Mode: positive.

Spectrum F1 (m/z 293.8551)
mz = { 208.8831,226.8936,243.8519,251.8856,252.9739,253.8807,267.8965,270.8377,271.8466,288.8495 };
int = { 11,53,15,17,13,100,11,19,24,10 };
Reads as inorganic or metal-containing ion. Observed at 829 s.

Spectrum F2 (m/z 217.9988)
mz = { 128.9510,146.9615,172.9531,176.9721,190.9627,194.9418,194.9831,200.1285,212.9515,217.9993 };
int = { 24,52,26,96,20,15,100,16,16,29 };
Reads as inorganic or metal-containing ion. Observed at 812 s.

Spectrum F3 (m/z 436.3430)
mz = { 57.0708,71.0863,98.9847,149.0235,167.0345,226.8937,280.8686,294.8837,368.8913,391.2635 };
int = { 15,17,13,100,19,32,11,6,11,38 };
Tentatively Diisononyl phthalate, CC(C)CCCCCCOC(=O)c1ccccc1C(=O)OCCCCCCC(C)C or a related isomer (C26H42O4, [M+NH4]+). Class: Benzene and substituted derivatives. Observed at 804 s.
Peaks:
  57.0708 C4H9+
  71.0863 C5H11+
  149.0235 C8H5O3+
  167.0345 C8H7O4+
Structure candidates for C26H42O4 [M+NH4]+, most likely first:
  Diisononyl phthalate, CC(C)CCCCCCOC(=O)c1ccccc1C(=O)OCCCCCCC(C)C, p=0.36
  Dinonyl phthalate, CCCCCCCCCOC(=O)c1ccccc1C(=O)OCCCCCCCCC, p=0.06
  Octyl decyl phthalate, CCCCCCCCCCOC(=O)c1ccccc1C(=O)OCCCCCCCC, p=0.03
  2-(15-methylheptadecoxycarbonyl)benzoic acid, CCC(C)CCCCCCCCCCCCCCOC(=O)c1ccccc1C(=O)O, p=0.03
  2-(16-methylheptadecoxycarbonyl)benzoic acid, CC(C)CCCCCCCCCCCCCCCOC(=O)c1ccccc1C(=O)O, p=0.03
  none of these, p=0.49

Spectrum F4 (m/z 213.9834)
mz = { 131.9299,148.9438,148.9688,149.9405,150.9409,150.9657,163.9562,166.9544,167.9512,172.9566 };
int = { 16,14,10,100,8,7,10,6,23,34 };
Reads as inorganic or metal-containing ion. Observed at 785 s.

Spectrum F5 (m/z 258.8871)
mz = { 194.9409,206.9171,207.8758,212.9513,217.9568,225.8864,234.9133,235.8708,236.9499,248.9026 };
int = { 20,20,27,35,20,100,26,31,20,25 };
Reads as inorganic or metal-containing ion. Observed at 789 s.

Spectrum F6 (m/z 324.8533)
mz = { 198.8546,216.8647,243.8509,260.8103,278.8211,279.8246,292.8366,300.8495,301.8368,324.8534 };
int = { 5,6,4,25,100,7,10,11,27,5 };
Reads as inorganic or metal-containing ion. Observed at 799 s.

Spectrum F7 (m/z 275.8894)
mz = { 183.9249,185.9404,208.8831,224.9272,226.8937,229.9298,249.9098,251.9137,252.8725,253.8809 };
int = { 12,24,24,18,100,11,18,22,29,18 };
Reads as inorganic or metal-containing ion. Observed at 799 s.

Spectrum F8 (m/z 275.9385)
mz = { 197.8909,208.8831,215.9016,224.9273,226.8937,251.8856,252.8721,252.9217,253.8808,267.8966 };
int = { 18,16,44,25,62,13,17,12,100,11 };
Reads as inorganic or metal-containing ion. Observed at 825 s.

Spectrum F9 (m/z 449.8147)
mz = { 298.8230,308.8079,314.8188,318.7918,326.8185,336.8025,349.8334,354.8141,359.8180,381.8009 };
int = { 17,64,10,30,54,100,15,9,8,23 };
Reads as inorganic or metal-containing ion. Observed at 811 s.

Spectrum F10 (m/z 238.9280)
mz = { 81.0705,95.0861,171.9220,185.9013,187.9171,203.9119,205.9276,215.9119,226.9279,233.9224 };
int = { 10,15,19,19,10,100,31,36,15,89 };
Not annotated. Observed at 812 s.

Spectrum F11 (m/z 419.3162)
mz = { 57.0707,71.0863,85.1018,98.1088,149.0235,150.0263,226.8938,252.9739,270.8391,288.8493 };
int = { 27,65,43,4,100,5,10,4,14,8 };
Ion C26H43O4+, likely [M+H]+ of C26H42O4; structure open. Class: Benzene and substituted derivatives. Observed at 826 s.
Peaks:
  57.0707 C4H9+
  71.0863 C5H11+
  85.1018 C6H13+
  149.0235 C8H5O3+
Structure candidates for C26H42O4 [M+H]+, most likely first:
  Diisononyl phthalate, CC(C)CCCCCCOC(=O)c1ccccc1C(=O)OCCCCCCC(C)C, p=0.30
  Bis(3,5,5-trimethylhexyl) phthalate, CC(CCOC(=O)c1ccccc1C(=O)OCCC(C)CC(C)(C)C)CC(C)(C)C, p=0.05
  bis(2,4-dimethylheptyl) benzene-1,2-dicarboxylate, CCCC(C)CC(C)COC(=O)c1ccccc1C(=O)OCC(C)CC(C)CCC, p=0.03
  none of these, p=0.62

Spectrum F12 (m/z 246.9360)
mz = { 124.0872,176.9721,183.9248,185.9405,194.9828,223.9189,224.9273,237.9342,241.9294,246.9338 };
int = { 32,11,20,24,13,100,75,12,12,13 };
Reads as inorganic or metal-containing ion. Observed at 790 s.

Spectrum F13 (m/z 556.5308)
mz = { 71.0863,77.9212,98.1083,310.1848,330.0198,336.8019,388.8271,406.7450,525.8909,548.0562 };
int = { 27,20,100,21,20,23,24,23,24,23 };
Tentative composition C34H70NO4+. Much of the strong signal is not assigned to this ion. Observed at 819 s.

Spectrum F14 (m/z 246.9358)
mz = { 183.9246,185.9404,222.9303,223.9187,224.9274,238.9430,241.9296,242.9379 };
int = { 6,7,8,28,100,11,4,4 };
Reads as inorganic or metal-containing ion. Observed at 813 s.

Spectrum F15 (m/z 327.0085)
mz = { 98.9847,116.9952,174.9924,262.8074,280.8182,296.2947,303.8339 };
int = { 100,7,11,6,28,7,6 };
Composition C9H19Cl3O4P+; not identified further. Observed at 803 s.

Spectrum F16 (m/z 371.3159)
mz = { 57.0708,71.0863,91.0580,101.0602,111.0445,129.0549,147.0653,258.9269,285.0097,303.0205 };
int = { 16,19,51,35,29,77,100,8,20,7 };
Likely Di(2-ethylhexyl) adipate, CCCCC(CC)COC(=O)CCCCC(=O)OCC(CC)CCCC or a close isomer (C22H42O4, [M+H]+). Class: Fatty Acyls. Observed at 822 s.
Peaks:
  57.0708 C4H9+
  71.0863 C5H11+
  101.0602 C5H9O2+
  111.0445 C6H7O2+
  129.0549 C6H9O3+
  147.0653 C6H11O4+
Structure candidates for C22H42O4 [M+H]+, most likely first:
  Di(2-ethylhexyl) adipate, CCCCC(CC)COC(=O)CCCCC(=O)OCC(CC)CCCC, p=0.31
  Dioctyl adipate, CCCCCCCCOC(=O)CCCCC(=O)OCCCCCCCC, p=0.07
  none of these, p=0.62

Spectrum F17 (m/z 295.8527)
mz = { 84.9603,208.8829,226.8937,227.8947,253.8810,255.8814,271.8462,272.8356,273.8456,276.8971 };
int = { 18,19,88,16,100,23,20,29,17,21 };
Reads as inorganic or metal-containing ion. Observed at 795 s.

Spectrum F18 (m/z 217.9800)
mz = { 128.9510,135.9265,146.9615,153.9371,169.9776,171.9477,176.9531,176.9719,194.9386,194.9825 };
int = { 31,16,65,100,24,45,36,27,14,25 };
Reads as inorganic or metal-containing ion. Observed at 786 s.

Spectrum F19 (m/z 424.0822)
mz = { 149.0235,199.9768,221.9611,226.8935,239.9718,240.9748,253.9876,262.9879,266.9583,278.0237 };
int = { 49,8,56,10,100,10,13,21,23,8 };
Reads as inorganic or metal-containing ion. Observed at 811 s.

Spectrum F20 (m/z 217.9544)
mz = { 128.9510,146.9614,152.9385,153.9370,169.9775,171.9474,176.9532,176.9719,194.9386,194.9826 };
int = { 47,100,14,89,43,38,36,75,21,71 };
Reads as inorganic or metal-containing ion. Observed at 788 s.

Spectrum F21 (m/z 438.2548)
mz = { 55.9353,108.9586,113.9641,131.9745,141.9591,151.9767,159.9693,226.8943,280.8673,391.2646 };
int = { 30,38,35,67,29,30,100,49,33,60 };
Unassigned. Observed at 796 s.

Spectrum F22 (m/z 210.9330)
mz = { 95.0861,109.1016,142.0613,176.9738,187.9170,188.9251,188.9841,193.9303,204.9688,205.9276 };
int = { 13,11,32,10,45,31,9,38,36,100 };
Reads as inorganic or metal-containing ion. Observed at 823 s.

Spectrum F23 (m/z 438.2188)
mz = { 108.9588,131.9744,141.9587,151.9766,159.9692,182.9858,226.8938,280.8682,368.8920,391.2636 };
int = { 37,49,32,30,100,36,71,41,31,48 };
No annotation. Observed at 796 s.

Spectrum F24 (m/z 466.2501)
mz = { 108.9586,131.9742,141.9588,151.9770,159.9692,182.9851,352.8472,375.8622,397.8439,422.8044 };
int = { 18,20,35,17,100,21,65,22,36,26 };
Not annotated. Observed at 794 s.

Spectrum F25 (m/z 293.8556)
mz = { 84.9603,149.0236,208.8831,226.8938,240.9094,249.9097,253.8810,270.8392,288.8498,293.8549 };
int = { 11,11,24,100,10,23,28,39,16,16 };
Reads as inorganic or metal-containing ion. Observed at 785 s.

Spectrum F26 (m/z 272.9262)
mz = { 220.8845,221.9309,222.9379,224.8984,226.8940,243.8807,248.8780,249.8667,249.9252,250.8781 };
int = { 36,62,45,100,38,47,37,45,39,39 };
Reads as inorganic or metal-containing ion. Observed at 798 s.

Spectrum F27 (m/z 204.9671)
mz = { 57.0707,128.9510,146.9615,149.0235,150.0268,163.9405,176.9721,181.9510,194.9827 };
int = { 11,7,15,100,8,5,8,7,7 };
Reads as inorganic or metal-containing ion. Observed at 823 s.

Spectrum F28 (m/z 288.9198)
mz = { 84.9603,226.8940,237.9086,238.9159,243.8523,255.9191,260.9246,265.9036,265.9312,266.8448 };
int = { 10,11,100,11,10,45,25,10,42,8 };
Reads as inorganic or metal-containing ion. Observed at 802 s.

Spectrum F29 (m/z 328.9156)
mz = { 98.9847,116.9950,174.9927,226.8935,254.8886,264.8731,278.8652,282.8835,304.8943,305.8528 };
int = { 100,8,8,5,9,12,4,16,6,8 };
Reads as inorganic or metal-containing ion. Observed at 820 s.

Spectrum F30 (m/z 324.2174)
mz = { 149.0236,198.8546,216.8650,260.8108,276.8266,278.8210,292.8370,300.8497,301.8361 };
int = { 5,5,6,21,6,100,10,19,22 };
Composition C18H30NO4+; not identified further. This scan alone may not settle the call. Much of the strong signal is not assigned to this ion. Observed at 806 s.

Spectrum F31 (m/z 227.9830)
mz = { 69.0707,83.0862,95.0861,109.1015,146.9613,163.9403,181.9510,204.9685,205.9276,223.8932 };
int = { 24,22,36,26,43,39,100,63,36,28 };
Reads as inorganic or metal-containing ion. This scan alone may not settle the call. Observed at 814 s.

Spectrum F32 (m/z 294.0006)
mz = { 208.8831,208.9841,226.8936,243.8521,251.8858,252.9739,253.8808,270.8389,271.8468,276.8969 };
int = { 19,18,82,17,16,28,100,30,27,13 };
Reads as inorganic or metal-containing ion. Observed at 814 s.

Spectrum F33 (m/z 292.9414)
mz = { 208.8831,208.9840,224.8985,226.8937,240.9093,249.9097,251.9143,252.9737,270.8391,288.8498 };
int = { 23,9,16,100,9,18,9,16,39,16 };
Reads as inorganic or metal-containing ion. Observed at 800 s.

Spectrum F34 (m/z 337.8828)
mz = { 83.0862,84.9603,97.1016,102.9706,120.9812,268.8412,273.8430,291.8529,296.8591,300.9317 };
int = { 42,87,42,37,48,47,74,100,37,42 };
Small ions: 97.1016 C7H13+, 83.0862 C6H11+. Observed at 789 s.

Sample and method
Sample origin: Mus musculus
Instrument: Q Exactive Plus
Study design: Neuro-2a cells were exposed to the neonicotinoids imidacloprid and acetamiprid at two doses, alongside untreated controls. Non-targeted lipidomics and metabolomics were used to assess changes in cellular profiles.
Strain: Neuro-2a
Treatment: acetamiprid
Material: cells
Title: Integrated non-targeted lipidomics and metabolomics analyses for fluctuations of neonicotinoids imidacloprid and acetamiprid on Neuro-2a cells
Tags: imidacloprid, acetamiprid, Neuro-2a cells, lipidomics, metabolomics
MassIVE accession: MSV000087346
